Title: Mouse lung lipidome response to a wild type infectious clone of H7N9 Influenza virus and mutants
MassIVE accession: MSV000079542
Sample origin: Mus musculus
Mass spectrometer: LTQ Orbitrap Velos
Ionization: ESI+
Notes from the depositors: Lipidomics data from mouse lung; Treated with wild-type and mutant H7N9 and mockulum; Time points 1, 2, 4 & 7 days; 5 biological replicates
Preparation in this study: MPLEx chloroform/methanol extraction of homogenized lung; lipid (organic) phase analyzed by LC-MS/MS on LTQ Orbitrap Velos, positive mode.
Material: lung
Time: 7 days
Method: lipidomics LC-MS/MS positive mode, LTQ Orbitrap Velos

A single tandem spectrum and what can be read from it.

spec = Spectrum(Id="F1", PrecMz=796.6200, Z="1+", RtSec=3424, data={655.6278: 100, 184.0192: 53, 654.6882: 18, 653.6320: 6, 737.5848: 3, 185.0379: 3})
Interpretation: C46H87NO7P+; most likely C46H88NO8P as [M+H-H2O]+. No structure assigned. (p = 0.71)
